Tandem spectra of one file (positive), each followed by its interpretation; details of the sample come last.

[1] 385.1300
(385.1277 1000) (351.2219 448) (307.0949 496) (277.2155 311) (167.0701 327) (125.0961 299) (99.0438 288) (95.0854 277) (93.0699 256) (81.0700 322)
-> By mass alone: 93.0699 C7H9+, 81.0700 C6H9+. tR 212 s.

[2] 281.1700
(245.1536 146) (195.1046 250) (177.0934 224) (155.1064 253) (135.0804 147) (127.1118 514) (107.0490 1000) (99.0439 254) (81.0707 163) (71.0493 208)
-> By mass alone: 81.0707 C6H9+. tR 199 s.

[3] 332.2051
(261.1848 458) (255.1124 821) (181.0494 1000)(C9H9O4+ (loss of C7H21NO2)) (175.1116 438)(C12H15O+ (loss of C4H15NO5)) (174.1025 912) (167.0702 547)(C9H11O3+ (loss of C7H19NO3)) (137.0598 671)(C8H9O2+ (loss of C8H21NO4)) (133.1013 449)(C10H13+ (loss of C6H17NO6)) (99.0439 766)(C5H7O2+) (71.0500 427)(C4H7O+)
-> Ion C16H30NO6+, likely [M+NH4]+ of C16H26O6; structure open. A better scan would help confirm this. tR 172 s.

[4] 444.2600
(153.0909 1000)(C9H13O2+) (143.1066 713)(C8H15O2+) (125.0961 866) (123.0804 451) (109.0648 488)(C7H9O+) (107.0855 569)(C8H11+) (107.0490 775)(C7H7O+) (99.0440 731)(C5H7O2+) (95.0491 444)(C6H7O+) (59.0495 538)(C3H7O+)
-> Tentative composition C22H38NO8+. tR 191 s.

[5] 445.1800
(445.1829 1000)(precursor) (163.0600 105)(C6H11O5+) (145.0493 133)(C6H9O4+) (127.0390 182)(C6H7O3+) (123.0816 62) (109.0659 56)(C7H9O+) (103.0388 99)(C4H7O3+) (99.0449 85)(C5H7O2+) (95.0490 67)(C6H7O+) (85.0285 122)(C4H5O2+)
-> Tentative composition C22H30NaO8+. Another ion of the same compound would help confirm this. tR 162 s.

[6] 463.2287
(463.2324 215)(precursor) (307.1686 225) (187.1115 281)(C13H15O+) (173.0595 338)(C11H9O2+) (147.0805 233)(C10H11O+) (133.0664 193) (131.0507 349) (125.0960 198) (107.0491 1000)(C7H7O+) (59.0495 205)(C3H7O+)
-> Tentatively OCC1OC(OC(CCCCc2ccc(O)cc2)CCc2ccc(O)cc2)C(O)C(O)C1O or a related isomer (C25H34O8, [M+H]+). A better scan would help confirm this. tR 192 s.

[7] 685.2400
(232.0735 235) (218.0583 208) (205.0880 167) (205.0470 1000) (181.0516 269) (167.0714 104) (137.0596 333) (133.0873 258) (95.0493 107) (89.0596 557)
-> By mass alone: 89.0596 C4H9O2+. Possible markers: 89.0596 (polyethylene glycol unit). tR 181 s.

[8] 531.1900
(531.1851 720)(precursor) (369.0846 161)(C16H17O10+ (loss of C9H15NaO)) (217.0886 160) (185.0835 190) (183.0549 268) (182.0530 357) (181.0492 1000)(C9H9O4+) (167.0723 421) (95.0498 177)(C6H7O+) (73.0293 170)(C3H5O2+)
-> Tentative composition C25H32NaO11+. tR 172 s.

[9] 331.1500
(287.1265 402)(C17H19O4+ (loss of C2H4O)) (277.1786 367) (255.1008 272)(C16H15O3+ (loss of C3H8O2)) (227.1069 288)(C15H15O2+ (loss of C4H8O3)) (189.0910 330)(C12H13O2+ (loss of C7H10O3)) (167.0702 409)(C9H11O3+ (loss of C10H12O2)) (163.0749 256)(C10H11O2+ (loss of C9H12O3)) (151.0753 1000)(C9H11O2+ (loss of C10H12O3)) (137.0598 876)(C8H9O2+ (loss of C11H14O3)) (127.1116 234)(C8H15O+)
-> Tentative composition C19H23O5+. A better scan would help confirm this. tR 163 s.

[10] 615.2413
(615.2407 1000)(precursor) (209.0832 62) (182.0548 68) (181.0498 344)(C9H9O4+) (167.0720 279) (149.0606 74)(C9H9O2+) (137.0606 97)(C8H9O2+) (121.0292 97)(C7H5O2+) (115.0396 63)(C5H7O3+) (107.0501 227)(C7H7O+)
-> Ion C30H40NaO12+, likely [M+Na]+ of C30H40O12; structure open. A better scan would help confirm this. tR 194 s.

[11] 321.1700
(321.1664 1000)(precursor) (305.1784 72) (265.0852 341) (237.0938 73) (219.0831 73) (149.0979 81) (123.0818 80) (107.0864 80)(C8H11+) (95.0862 79)(C7H11+) (95.0499 93)(C6H7O+)
-> Tentative composition C16H26NaO5+. A better scan would help confirm this. tR 199 s.

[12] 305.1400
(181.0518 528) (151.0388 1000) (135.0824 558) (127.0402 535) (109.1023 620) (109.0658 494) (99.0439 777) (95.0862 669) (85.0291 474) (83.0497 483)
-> By mass alone: 109.1023 C8H13+, 95.0862 C7H11+, 85.0291 C4H5O2+. Ranked ion formulas (unconfirmed): C14H25O5S+ (96% of fragment height). tR 179 s.

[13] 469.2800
(469.2842 1000)(precursor) (451.2695 151)(C25H39O7+ (loss of H2O)) (309.1704 75)(C17H25O5+ (loss of C8H16O3)) (267.1603 66)(C15H23O4+) (251.1286 89)(C14H19O4+) (181.0493 149)(C9H9O4+) (167.0712 36)(C9H11O3+) (151.0406 68) (123.0440 214)(C7H7O2+) (99.0448 65)(C5H7O2+)
-> Tentative composition C25H41O8+. tR 170 s.

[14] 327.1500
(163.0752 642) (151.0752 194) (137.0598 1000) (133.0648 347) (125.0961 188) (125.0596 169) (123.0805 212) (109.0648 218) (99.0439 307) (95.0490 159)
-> Ranked ion formulas (unconfirmed): C19H20FN2O2+ (100% of fragment height). Top candidate: [M+H]+ of C19H19FN2O2. Assuming C19H20FN2O2+: assigned ions: 163.0752 C10H11O2+, 151.0752 C9H11O2+, 137.0598 C8H9O2+, 125.0596 C7H9O2+, 99.0439 C5H7O2+. tR 163 s.

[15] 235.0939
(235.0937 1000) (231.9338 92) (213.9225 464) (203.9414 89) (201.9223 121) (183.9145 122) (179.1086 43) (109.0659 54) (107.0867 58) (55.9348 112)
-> The ion is C8H15N2O6+. A better scan would help confirm this. tR 167 s.

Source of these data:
Species: Homo sapiens
Acquired on: Q Exactive
Preparation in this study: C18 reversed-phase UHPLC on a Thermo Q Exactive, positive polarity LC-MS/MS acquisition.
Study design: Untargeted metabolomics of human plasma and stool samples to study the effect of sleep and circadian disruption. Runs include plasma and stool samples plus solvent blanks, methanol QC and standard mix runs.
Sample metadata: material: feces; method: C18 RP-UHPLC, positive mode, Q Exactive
Dataset: ONR HumanStudy
